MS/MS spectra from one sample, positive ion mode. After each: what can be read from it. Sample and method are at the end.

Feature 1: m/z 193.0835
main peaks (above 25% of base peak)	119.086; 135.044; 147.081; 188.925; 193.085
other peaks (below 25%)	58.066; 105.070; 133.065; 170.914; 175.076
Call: Best ion formula, uncertain: C9H14NaO3+. This ion alone may not settle the call. Retention time: 1.5 min.

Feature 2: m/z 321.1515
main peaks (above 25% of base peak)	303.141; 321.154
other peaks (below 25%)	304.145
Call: Best ion formula, uncertain: C12H26NaO8+. A better scan would help confirm this. Retention time: 1.5 min.

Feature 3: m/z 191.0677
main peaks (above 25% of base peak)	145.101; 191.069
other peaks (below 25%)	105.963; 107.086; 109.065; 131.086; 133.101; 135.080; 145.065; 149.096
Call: Fragments with one fitting formula: 109.065 C7H9O+, 107.086 C8H11+. Retention time: 1.6 min.

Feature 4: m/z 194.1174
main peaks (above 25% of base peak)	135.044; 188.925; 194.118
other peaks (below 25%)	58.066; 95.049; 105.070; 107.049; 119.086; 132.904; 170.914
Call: Main product ions: 135.044 C8H7O2+, 58.066 C3H8N+. Tentatively (4-carboxyphenyl)methyl-trimethylazanium, C[N+](C)(C)Cc1ccc(C(=O)O)cc1 or a related isomer (C11H16NO2, [M]+). Retention time: 1.6 min.
Structure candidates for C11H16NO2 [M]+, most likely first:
- (4-carboxyphenyl)methyl-trimethylazanium, C[N+](C)(C)Cc1ccc(C(=O)O)cc1 43%
- (3-carboxyphenyl)methyl-trimethylazanium, C[N+](C)(C)Cc1cccc(C(=O)O)c1 3%
- none of these 54%

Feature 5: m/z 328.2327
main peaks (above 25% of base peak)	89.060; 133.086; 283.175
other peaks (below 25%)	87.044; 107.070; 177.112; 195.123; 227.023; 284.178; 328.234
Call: Main product ions: 283.175 C12H27O7+, 133.086 C6H13O3+, 89.060 C4H9O2+. [M+NH4]+ of C14H30O7; best candidate, uncertain: CCOCCOCCOCCOCCOCCOCCO. Likely class: Organooxygen compounds. Retention time: 1.6 min.
Structure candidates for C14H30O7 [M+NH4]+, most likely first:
- CCOCCOCCOCCOCCOCCOCCO 63%
- none of these 37%

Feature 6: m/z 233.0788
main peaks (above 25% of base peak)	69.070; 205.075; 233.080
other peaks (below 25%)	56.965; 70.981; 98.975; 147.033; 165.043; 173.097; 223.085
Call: Fragments with one fitting formula: 69.070 C5H9+. Retention time: 1.6 min.

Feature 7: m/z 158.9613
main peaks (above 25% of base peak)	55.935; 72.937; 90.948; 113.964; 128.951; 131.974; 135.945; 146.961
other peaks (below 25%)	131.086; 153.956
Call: Reads as inorganic or metal-containing ion. Retention time: 1.6 min.

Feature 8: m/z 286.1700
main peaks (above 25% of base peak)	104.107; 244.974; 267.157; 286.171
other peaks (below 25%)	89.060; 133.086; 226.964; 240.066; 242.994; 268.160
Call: Fragments with one fitting formula: 104.107 C5H14NO+. Possible markers: 104.107 (choline). Retention time: 1.7 min.

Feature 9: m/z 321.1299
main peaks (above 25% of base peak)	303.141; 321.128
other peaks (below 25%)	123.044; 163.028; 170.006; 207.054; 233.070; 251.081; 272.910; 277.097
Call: Best ion formula, uncertain: C12H26KO7+. This ion alone may not settle the call. Some main peaks are unassigned, so the spectrum may be mixed. Retention time: 1.7 min.

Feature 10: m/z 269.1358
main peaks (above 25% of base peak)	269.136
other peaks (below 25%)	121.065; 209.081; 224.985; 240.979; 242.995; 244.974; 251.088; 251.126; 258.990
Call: Best ion formula, uncertain: C12H22NaO5+. Retention time: 1.7 min.

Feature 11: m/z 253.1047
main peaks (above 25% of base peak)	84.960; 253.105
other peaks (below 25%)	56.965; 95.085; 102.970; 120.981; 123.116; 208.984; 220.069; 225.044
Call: Reads as inorganic or metal-containing ion. Retention time: 1.7 min.

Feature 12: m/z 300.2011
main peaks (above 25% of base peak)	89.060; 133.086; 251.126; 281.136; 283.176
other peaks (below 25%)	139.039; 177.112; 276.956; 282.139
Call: Fragment formulas: 283.176 C12H27O7+, 139.039 C7H7O3+, 133.086 C6H13O3+, 89.060 C4H9O2+. [M+NH4]+ of C12H26O7, probably Hexaethylene glycol, OCCOCCOCCOCCOCCOCCO. Likely class: Organooxygen compounds. Retention time: 1.7 min.
Structure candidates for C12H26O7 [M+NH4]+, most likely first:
- Hexaethylene glycol, OCCOCCOCCOCCOCCOCCO 89%
- none of these 11%

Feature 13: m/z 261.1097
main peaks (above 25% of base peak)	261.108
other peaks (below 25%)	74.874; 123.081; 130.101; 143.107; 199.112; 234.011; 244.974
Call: Fragments with one fitting formula: 143.107 C8H15O2+, 123.081 C8H11O+. Retention time: 1.7 min.

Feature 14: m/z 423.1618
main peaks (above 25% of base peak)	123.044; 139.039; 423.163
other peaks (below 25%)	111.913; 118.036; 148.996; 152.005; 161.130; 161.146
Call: Fragments with one fitting formula: 139.039 C7H7O3+, 123.044 C7H7O2+. Retention time: 1.8 min.

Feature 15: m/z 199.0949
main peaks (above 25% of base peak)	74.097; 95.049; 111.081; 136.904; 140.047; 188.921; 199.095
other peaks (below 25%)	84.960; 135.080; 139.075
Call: Fragments with one fitting formula: 135.080 C9H11O+, 111.081 C7H11O+, 95.049 C6H7O+. Retention time: 1.8 min.

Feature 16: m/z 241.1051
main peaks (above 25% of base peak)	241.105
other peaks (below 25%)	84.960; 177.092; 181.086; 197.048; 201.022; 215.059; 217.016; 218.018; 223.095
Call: Mass differences fit H2O to 223.095. Retention time: 1.8 min.

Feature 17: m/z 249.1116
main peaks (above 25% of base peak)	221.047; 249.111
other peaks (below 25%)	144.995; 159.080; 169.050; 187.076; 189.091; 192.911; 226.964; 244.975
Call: Best ion formula, uncertain: C14H17O4+. Retention time: 1.8 min.

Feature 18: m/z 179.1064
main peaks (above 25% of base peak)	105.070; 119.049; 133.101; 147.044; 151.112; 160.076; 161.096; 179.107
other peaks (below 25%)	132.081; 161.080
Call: Fragments: 161.096 C11H13O+, 151.112 C10H15O+, 133.101 C10H13+, 119.049 C8H7O+, 105.070 C8H9+. The ion is C11H15O2+. Retention time: 1.8 min.

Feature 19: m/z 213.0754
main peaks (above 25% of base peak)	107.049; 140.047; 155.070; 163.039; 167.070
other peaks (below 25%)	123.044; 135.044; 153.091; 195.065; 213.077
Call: [M+H]+ of C10H12O5, probably Danielone, COc1cc(C(=O)CO)cc(OC)c1O. Likely class: Organooxygen compounds. Retention time: 1.8 min.
Structure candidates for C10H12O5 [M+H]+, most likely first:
- Danielone, COc1cc(C(=O)CO)cc(OC)c1O 74%
- none of these 26%

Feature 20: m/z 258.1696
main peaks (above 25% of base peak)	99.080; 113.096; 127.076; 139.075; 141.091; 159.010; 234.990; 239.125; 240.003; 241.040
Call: Fragment formulas: 141.091 C8H13O2+, 127.076 C7H11O2+, 113.096 C7H13O+, 99.080 C6H11O+. Best ion formula, uncertain: C13H24NO4+. Retention time: 1.8 min.

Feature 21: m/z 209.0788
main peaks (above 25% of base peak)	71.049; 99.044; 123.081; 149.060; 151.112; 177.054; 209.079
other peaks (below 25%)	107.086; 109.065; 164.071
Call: Fragments with one fitting formula: 123.081 C8H11O+, 109.065 C7H9O+, 107.086 C8H11+, 99.044 C5H7O2+, 71.049 C4H7O+. Retention time: 1.8 min.

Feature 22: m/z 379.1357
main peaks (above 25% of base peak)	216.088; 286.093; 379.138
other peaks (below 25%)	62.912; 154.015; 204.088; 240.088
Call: C15H19N6O6+; most likely C15H18N6O6 as [M+H]+. No structure assigned. Retention time: 1.8 min.
Structure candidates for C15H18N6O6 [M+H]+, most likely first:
- COC(=O)NC(C(=O)O)C(O)Cc1c(C)nc2n(C)c3nc[nH]c3c(=O)n12 (in silico) 22%
- none of these 78%

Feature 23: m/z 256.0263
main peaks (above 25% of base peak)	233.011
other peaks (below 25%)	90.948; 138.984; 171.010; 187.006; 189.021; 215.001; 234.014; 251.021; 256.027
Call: Likely iron adduct ion: FeC9H14NO4+. Retention time: 1.9 min.

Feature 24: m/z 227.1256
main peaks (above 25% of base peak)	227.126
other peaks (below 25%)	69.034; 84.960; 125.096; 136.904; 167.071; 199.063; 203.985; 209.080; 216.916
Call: Fragments with one fitting formula: 167.071 C9H11O3+. Retention time: 1.9 min.

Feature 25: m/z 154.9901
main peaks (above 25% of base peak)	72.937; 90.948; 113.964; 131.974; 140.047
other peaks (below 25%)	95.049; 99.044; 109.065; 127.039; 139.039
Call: Likely iron adduct ion: FeC4H7N2O+. Retention time: 1.9 min.

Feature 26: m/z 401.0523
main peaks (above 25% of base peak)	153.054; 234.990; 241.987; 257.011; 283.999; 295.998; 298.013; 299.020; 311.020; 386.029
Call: Reads as metal adduct ion. Retention time: 1.9 min.

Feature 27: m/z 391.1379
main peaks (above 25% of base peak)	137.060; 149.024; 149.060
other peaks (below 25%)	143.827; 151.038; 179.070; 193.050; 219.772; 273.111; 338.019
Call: Fragment formulas: 149.060 C9H9O2+, 149.024 C8H5O3+, 137.060 C8H9O2+. Best ion formula, uncertain: C20H23O8+. Retention time: 1.9 min.

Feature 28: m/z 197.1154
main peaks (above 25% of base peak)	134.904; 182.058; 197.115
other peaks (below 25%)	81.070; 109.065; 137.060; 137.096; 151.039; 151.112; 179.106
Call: Fragments with one fitting formula: 137.096 C9H13O+, 109.065 C7H9O+. Retention time: 2.0 min.

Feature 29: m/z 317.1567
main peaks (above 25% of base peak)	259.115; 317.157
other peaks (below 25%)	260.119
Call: Best ion formula, uncertain: C13H26NaO7+. Retention time: 2.0 min.

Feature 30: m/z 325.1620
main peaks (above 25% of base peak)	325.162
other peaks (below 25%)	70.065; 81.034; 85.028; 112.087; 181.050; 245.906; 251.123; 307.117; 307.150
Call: Fragments with one fitting formula: 112.087 C5H10N3+, 85.028 C4H5O2+, 81.034 C5H5O+, 70.065 C4H8N+. Possible markers: 70.065 (proline immonium). Retention time: 2.0 min.

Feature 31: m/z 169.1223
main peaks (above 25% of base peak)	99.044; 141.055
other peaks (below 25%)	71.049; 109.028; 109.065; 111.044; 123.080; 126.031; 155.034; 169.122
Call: C10H17O2+; most likely C10H16O2 as [M+H]+. No structure assigned. Retention time: 2.0 min.

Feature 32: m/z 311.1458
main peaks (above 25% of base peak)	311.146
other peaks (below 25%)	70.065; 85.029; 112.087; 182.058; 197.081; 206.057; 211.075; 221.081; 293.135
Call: Candidate ion formulas, none certain: C12H19N6O4+ 0.85. If right, neutral C12H18N6O4, [M+H]+. Mass differences fit H2O to 293.135. Fragments with one fitting formula: 112.087 C5H10N3+, 85.029 C4H5O2+, 70.065 C4H8N+. Possible markers: 70.065 (proline immonium). Retention time: 2.0 min.

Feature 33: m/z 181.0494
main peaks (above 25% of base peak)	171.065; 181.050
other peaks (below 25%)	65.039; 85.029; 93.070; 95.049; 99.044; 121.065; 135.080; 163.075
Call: The ion is C9H9O4+. Retention time: 2.0 min.

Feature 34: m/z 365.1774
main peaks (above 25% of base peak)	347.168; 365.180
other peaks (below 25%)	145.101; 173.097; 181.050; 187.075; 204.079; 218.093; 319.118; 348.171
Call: Candidate ion formulas, none certain: C20H29O4S+ 0.82. If right, neutral C20H28O4S, [M+H]+. Mass differences fit H2O to 347.168. Retention time: 2.0 min.

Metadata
Acquired on: Q Exactive
Run type: blank
Method: C18 RP-UHPLC Q Exactive positive
Project: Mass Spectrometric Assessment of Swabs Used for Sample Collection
